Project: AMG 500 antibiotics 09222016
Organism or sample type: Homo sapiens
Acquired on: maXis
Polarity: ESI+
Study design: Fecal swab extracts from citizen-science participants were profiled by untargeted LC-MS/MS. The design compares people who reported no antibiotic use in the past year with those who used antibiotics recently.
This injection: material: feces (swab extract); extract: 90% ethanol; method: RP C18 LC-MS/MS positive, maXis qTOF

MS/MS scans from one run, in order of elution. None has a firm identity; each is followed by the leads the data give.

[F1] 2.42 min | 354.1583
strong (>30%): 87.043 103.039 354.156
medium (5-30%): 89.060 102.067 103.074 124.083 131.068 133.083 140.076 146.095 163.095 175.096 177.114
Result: Low-mass fragments fit 103.039 C4H7O3+, 89.060 C4H9O2+, 87.043 C4H7O2+. Often a marker: 89.060 (polyethylene glycol unit); isomers are possible. No formula scored well. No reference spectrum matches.

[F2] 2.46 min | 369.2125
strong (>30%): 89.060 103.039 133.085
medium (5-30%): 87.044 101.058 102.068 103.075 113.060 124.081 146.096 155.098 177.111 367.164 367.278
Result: Reads as magnesium adduct ion (MgC15H36NO5Cl+).

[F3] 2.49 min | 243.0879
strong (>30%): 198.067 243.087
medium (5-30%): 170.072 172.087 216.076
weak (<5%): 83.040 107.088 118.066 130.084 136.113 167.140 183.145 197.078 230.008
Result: Precursor loses HCN to 216.076, CH3NO to 198.067. Composition C12H11N4O2+; not identified further. A better scan would help confirm this.

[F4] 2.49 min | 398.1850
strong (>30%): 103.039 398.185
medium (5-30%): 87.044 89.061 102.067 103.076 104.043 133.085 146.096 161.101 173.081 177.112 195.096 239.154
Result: Low-mass fragments fit 146.096 C10H12N+, 103.076 C5H11O2+, 103.039 C4H7O3+, 87.044 C4H7O2+. No formula scored well. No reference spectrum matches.

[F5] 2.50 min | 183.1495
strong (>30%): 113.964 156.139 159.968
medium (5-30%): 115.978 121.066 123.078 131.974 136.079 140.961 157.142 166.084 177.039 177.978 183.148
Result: Precursor loses HCN to 156.139. Likely formula C10H18N2O ([M+H]+, ion C10H19N2O+). Much of the strong signal is not assigned to this ion.

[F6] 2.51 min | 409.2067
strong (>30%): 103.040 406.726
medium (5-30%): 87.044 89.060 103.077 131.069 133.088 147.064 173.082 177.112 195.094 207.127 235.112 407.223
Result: Ion formula probably C18H33O10+. A better scan would help confirm this.

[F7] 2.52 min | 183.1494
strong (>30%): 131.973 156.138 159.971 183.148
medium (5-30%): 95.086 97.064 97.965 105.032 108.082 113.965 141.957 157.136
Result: Precursor loses HCN to 156.138. Fragments: 156.138 C9H18NO+, 97.064 C6H9O+, 95.086 C7H11+. Likely formula C10H18N2O ([M+H]+, ion C10H19N2O+).

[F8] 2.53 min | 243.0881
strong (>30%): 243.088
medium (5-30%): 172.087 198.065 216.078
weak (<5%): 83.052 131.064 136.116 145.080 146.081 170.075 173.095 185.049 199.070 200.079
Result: Precursor loses HCN to 216.078, CH3NO to 198.065. [M+H]+ of C12H10N4O2, probably lumichrome, Cc1cc2nc3[nH]c(=O)[nH]c(=O)c3nc2cc1C. Likely class: Pteridines and derivatives.
Candidates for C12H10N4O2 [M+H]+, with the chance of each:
- lumichrome, Cc1cc2nc3[nH]c(=O)[nH]c(=O)c3nc2cc1C: 0.84
- not listed: 0.16

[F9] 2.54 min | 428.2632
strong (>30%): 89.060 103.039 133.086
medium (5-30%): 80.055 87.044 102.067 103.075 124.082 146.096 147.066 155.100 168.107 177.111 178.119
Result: Ion formula probably C22H38NO7+. The call may need more than this one scan.

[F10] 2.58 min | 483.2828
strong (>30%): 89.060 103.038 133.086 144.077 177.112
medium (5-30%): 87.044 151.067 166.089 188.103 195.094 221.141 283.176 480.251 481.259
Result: Low-mass fragments fit 133.086 C6H13O3+, 103.038 C4H7O3+, 89.060 C4H9O2+, 87.044 C4H7O2+. Often a marker: 133.086 (polyethylene glycol unit), 89.060 (polyethylene glycol unit); isomers are possible. No formula scored well. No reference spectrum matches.

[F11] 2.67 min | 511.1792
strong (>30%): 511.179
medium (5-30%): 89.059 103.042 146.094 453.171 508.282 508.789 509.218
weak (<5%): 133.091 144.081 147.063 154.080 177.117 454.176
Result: Low-mass fragments fit 144.081 C10H10N+, 89.059 C4H9O2+. Often a marker: 89.059 (polyethylene glycol unit); isomers are possible. No formula scored well. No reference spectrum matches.

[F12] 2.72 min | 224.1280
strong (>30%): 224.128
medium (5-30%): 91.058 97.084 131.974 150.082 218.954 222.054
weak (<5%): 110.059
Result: Ion formula probably C12H18NO3+. A better scan would help confirm this.

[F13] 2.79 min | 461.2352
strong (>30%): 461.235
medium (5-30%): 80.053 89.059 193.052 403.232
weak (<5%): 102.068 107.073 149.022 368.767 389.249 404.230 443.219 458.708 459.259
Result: Low-mass fragments fit 89.059 C4H9O2+. Often a marker: 89.059 (polyethylene glycol unit); isomers are possible. No formula scored well. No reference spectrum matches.

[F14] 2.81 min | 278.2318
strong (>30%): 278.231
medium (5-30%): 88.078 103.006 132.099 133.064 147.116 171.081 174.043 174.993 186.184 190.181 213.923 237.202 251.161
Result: Composition C14H32NO4+; not identified further. A better scan would help confirm this.

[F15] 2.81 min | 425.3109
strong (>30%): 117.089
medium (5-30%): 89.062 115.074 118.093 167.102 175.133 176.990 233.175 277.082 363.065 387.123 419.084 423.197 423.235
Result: Ion formula probably C21H45O8+. Much of the strong signal is not assigned to this ion.

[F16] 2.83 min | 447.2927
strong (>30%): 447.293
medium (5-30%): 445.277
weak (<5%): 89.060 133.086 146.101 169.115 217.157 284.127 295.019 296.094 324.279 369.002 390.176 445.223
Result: Ion formula probably C21H44NaO8+. This ion alone may not settle the call.

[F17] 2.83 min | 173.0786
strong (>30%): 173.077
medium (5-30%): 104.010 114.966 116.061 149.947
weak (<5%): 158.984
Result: Ion formula probably C6H14NaO4+. This ion alone may not settle the call.

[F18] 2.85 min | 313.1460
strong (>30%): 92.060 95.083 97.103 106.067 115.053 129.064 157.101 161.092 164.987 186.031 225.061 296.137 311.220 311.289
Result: Low-mass fragments fit 157.101 C12H13+, 115.053 C9H7+. No formula scored well. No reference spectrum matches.

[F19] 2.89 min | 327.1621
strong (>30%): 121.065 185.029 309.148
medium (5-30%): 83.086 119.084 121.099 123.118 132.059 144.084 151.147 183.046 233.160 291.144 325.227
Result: Low-mass fragments fit 121.065 C8H9O+, 83.086 C6H11+. No formula scored well. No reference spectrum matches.

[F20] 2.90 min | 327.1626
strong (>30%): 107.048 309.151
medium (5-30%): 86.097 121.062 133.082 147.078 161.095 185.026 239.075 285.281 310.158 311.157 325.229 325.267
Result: Precursor loses H2O to 309.151. Low-mass fragments fit 86.097 C5H12N+. Often a marker: 86.097 (leucine or isoleucine immonium); isomers are possible. No formula scored well. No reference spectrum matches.

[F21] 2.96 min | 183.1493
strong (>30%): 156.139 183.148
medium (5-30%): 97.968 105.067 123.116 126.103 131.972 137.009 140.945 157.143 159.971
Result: Precursor loses HCN to 156.139. Composition C10H19N2O+; not identified further. A better scan would help confirm this.

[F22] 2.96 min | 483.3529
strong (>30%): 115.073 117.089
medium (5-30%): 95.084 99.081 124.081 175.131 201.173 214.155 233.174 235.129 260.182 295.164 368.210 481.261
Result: Composition C24H51O9+; not identified further. Much of the strong signal is not assigned to this ion.

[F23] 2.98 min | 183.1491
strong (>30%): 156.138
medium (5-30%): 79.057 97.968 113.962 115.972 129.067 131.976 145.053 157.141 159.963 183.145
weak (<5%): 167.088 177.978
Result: Precursor loses HCN to 156.138. Likely formula C10H18N2O ([M+H]+, ion C10H19N2O+). A better scan would help confirm this.

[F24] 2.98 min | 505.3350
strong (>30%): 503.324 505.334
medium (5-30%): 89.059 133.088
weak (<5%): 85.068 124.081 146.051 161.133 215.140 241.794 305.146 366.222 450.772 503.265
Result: Composition C24H50NaO9+; not identified further. This ion alone may not settle the call.

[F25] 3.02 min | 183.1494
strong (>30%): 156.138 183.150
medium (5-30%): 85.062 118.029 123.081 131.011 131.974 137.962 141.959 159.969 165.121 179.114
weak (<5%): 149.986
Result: Precursor loses HCN to 156.138. Likely formula C10H18N2O ([M+H]+, ion C10H19N2O+). A better scan would help confirm this.

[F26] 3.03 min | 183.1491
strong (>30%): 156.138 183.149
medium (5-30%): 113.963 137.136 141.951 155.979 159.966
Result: Precursor loses HCN to 156.138. Likely formula C10H18N2O ([M+H]+, ion C10H19N2O+). A better scan would help confirm this.

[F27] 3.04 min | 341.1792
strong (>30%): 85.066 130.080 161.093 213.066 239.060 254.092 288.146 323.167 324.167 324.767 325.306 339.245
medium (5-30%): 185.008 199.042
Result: Precursor loses H2O to 323.167. No formula scored well. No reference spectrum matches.

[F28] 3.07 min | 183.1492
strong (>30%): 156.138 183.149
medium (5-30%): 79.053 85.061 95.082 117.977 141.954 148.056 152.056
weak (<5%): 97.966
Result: Precursor loses HCN to 156.138. Likely formula C10H18N2O ([M+H]+, ion C10H19N2O+). A better scan would help confirm this.

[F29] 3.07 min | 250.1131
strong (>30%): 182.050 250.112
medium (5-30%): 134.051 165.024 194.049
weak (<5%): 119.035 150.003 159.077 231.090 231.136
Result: Precursor loses C5H8 to 182.050. Likely formula C11H15N5S ([M+H]+, ion C11H16N5S+). Likely class: Imidazopyrimidines. A better scan would help confirm this.
Candidates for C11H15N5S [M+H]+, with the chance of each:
- N-(3-methylbut-2-enyl)-2-methylsulfanyl-7H-purin-6-amine, CSc1nc(NCC=C(C)C)c2[nH]cnc2n1: 0.31
- not listed: 0.69
